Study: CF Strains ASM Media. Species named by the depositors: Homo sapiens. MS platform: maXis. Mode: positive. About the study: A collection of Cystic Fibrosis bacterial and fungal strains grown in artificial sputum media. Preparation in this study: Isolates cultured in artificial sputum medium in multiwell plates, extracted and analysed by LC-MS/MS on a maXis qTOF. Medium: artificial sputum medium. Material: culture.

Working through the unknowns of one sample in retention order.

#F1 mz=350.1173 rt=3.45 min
picco 87.0271: 217 C4H7S+ | picco 105.0701: 172 C8H9+ | picco 114.0379: 999 C5H8NS+
picco 115.0426: 145 | picco 121.0294: 137 C7H5O2+ | picco 128.0813: 166 C5H10N3O+
picco 160.0432: 648 C6H10NO2S+ | picco 162.0439: 238 | picco 202.1044: 177
picco 254.1562: 137
-> C16H20N3O4S+; most likely C16H19N3O4S as [M+H]+. No structure assigned.
Ranked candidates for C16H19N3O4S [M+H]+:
  Ampicillin, CC1(C)SC2C(NC(=O)C(N)c3ccccc3)C(=O)N2C1C(=O)O, p=0.30
  CC1(C)SC(C2NC(=O)C(c3ccccc3)NC2=O)NC1C(=O)O, p=0.11
  CC1(C)SC2C(NC(=O)NCc3ccccc3)C(=O)N2C1C(=O)O (in silico), p=0.05
  Penicillin T, CC1(C)SC2C(NC(=O)Cc3ccc(N)cc3)C(=O)N2C1C(=O)O, p=0.04
  other, p=0.50

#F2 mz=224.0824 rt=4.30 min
picco 128.0497: 95 C9H6N+ (C4H4N2O lost) | picco 130.0413: 93 | picco 143.0689: 90
picco 170.0621: 161 | picco 171.0543: 236 C10H7N2O+ (C3H3N lost) | picco 173.2250: 101
picco 179.0598: 999 C12H7N2+ (CH3NO lost) | picco 180.0813: 141 | picco 181.0748: 109 C12H9N2+ (HNCO lost)
picco 186.0433: 115
-> Tentatively phenazine-1-carboxamide, NC(=O)c1cccc2nc3ccccc3nc12 (C13H9N3O, [M+H]+).
Ranked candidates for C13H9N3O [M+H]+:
  phenazine-1-carboxamide, NC(=O)c1cccc2nc3ccccc3nc12, p=0.63
  other, p=0.37

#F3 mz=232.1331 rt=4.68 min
picco 116.0506: 346 C8H6N+ | picco 130.0656: 260 C9H8N+ | picco 158.0615: 353 C10H8NO+ (C4H10O lost)
picco 159.0680: 999 | picco 160.0708: 136 | picco 162.0561: 207 C9H8NO2+ (C5H10 lost)
picco 172.0767: 620 C11H10NO+ (C3H8O lost) | picco 186.0927: 677 C12H12NO+ (C2H6O lost) | picco 187.0952: 198
picco 232.1305: 295
-> Tentatively 1-hydroxy-2-pentylquinolin-4-one, CCCCCc1cc(=O)c2ccccc2n1O (C14H17NO2, [M+H]+).
Ranked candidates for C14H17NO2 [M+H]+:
  1-hydroxy-2-pentylquinolin-4-one, CCCCCc1cc(=O)c2ccccc2n1O, p=0.54
  other, p=0.46

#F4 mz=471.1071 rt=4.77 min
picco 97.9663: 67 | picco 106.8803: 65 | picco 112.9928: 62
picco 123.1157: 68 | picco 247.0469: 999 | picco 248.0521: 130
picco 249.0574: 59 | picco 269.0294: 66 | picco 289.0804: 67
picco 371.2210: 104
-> [2M+Na]+ of C13H8N2O2; a weak lead is phenazine-1-carboxylic acid, O=C(O)c1cccc2nc3ccccc3nc12 or something close to it. Another ion of the same compound would help confirm this.

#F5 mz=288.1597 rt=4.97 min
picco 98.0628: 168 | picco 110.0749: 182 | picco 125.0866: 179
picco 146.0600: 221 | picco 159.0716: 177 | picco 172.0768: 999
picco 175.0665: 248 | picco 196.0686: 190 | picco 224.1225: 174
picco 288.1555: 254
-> C17H22NO3+; most likely C17H21NO3 as [M+H]+. No structure assigned. Some main peaks are unassigned, so the spectrum may be mixed.

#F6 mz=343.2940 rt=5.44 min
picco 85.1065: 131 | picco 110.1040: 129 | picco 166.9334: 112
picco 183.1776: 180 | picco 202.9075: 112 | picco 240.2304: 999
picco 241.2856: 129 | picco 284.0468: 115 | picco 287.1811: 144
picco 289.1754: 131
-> Best ion formula, uncertain: C19H39N2O3+.

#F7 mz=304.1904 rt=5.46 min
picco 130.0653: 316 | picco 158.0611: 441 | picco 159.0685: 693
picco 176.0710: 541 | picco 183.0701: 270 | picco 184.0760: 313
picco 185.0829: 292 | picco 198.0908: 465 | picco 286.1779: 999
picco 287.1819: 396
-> Candidate ion formulas, none certain: C18H26NO3+ (54% of fragment height). The first would be C18H25NO3 as [M+H]+. Assuming C18H26NO3+: assigned ions: 286.1779 C18H24NO2+, 176.0710 C10H10NO2+, 158.0611 C10H8NO+, 130.0653 C9H8N+.

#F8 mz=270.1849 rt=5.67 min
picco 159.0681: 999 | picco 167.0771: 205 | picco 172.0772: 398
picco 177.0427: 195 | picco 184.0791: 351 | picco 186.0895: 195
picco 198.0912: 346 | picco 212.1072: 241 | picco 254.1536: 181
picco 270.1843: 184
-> C18H24NO+; most likely C18H23NO as [M+H]+. No structure assigned.
